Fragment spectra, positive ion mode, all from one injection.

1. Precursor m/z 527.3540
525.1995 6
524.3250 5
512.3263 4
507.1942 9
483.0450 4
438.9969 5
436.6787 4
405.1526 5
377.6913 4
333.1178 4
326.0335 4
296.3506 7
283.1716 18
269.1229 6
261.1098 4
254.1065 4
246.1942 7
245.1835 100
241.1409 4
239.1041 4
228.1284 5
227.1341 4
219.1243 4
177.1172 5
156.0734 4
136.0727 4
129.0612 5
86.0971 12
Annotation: Tentative composition C25H47N6O6+. Retention 130 s.
Fragment ions: m/z 227.1341 C6H19N4O5+; m/z 228.1284 C5H18N5O5+; m/z 241.1409 C13H21O4+; m/z 245.1835 C12H25N2O3+; m/z 246.1942 C15H24N3+; m/z 269.1229 C11H17N4O4+; m/z 283.1716 C8H23N6O5+

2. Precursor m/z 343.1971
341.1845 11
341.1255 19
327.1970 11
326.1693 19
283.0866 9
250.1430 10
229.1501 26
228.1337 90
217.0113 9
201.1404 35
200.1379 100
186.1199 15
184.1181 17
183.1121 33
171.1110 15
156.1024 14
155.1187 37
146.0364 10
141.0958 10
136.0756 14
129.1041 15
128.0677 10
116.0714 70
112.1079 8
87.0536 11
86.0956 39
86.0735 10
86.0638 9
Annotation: Tentative composition C15H27N4O5+. This spectrum alone may not be enough to confirm it. Retention 133 s.
Fragment ions: m/z 86.0956 C5H12N+; m/z 136.0756 C8H10NO+; m/z 171.1110 C8H15N2O2+; m/z 183.1121 C9H15N2O2+; m/z 200.1379 C9H18N3O2+; m/z 228.1337 C10H18N3O3+; m/z 250.1430 C14H20NO3+ (loss of CH7N3O2); m/z 326.1693 C15H24N3O5+ (loss of NH3)

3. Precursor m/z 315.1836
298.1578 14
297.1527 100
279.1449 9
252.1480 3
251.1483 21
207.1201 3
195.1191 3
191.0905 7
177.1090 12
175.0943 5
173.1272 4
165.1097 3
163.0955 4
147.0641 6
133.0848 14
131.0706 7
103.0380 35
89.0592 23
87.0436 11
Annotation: Likely magnesium adduct ion: MgC15H31O3S+. Retention 131 s.

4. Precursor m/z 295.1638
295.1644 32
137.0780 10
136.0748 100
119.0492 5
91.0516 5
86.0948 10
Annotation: [M+H]+ of C15H22N2O4; a weak lead is H-Tyr-Leu-OH, CC(C)CC(NC(=O)C(N)Cc1ccc(O)cc1)C(=O)O or something close to it. A better scan would help confirm this. Retention 136 s.
Fragment ions: m/z 119.0492 C8H7O+; m/z 136.0748 C8H10NO+; m/z 295.1644 precursor
Ranked candidates for C15H22N2O4 [M+H]+: 0.13 H-Tyr-Leu-OH, CC(C)CC(NC(=O)C(N)Cc1ccc(O)cc1)C(=O)O; 0.04 H-Tyr-Ile-OH, CCC(C)C(NC(=O)C(N)Cc1ccc(O)cc1)C(=O)O; 0.03 CCCCC(NC(=O)C(N)Cc1ccc(O)cc1)C(=O)O; 0.80 something else

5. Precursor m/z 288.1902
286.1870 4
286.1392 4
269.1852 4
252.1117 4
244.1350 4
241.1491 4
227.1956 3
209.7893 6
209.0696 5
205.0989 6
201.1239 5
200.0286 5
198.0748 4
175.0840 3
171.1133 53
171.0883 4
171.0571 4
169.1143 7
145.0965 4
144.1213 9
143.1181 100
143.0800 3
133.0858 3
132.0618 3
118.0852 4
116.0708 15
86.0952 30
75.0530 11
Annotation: Tentative composition C13H26N3O4+. A better scan would help confirm this. Retention 133 s.

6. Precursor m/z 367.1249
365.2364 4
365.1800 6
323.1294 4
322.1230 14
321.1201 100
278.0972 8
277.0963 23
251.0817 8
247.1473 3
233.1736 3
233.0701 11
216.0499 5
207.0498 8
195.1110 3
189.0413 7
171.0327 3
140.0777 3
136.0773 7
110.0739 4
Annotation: Likely formula C18H17F3N2O3 ([M+H]+, ion C18H18F3N2O3+). A better scan would help confirm this. Retention 131 s.
Fragment ions: m/z 251.0817 C12H12FN2O3+; m/z 277.0963 C14H14FN2O3+ (loss of C4H4F2); m/z 321.1201 C17H16F3N2O+ (loss of CH2O2)
Ranked candidates for C18H17F3N2O3 [M+H]+: 0.25 Ridogrel, O=C(O)CCCCON=C(c1cccnc1)c1cccc(C(F)(F)F)c1; 0.75 something else

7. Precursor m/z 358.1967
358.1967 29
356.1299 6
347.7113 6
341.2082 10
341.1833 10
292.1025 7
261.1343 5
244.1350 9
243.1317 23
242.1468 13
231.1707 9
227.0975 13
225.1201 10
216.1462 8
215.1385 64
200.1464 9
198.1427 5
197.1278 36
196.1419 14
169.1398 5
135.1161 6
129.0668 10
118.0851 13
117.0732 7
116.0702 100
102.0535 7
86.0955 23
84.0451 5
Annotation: [M+H]+ of C16H27N3O6; a weak lead is Glu-Ile-Pro, CCC(C)C(NC(=O)C(N)CCC(=O)O)C(=O)N1CCCC1C(=O)O or something close to it. Class: Carboxylic acids and derivatives. Retention 133 s.
Fragment ions: m/z 86.0955 C5H12N+; m/z 102.0535 C4H8NO2+; m/z 116.0702 C5H10NO2+; m/z 118.0851 C5H12NO2+; m/z 135.1161 C10H15+; m/z 197.1278 C10H17N2O2+; m/z 215.1385 C10H19N2O3+; m/z 242.1468 C11H20N3O3+; m/z 243.1317 C11H19N2O4+; m/z 358.1967 precursor
Ranked candidates for C16H27N3O6 [M+H]+: 0.09 Glu-Leu-Pro, CC(C)CC(NC(=O)C(N)CCC(=O)O)C(=O)N1CCCC1C(=O)O; 0.07 Glu-Ile-Pro, CCC(C)C(NC(=O)C(N)CCC(=O)O)C(=O)N1CCCC1C(=O)O; 0.84 something else

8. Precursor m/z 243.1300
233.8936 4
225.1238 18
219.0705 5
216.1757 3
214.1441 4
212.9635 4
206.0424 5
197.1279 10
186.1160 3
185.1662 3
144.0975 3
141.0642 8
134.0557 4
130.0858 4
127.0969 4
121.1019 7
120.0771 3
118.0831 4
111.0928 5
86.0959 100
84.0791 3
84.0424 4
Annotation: Low-mass fragments fit 86.0959 C5H12N+. Possible markers: 86.0959 (leucine or isoleucine immonium). No confident formula. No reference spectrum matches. Retention 133 s.

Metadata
Sample origin: Homo sapiens
Acquired on: maXis impact HD
Sample: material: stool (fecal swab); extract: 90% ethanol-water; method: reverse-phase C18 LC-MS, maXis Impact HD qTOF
Project: American Gut Phase 1 - Metabolomics
Tags: human, stool, fecal, metabolome
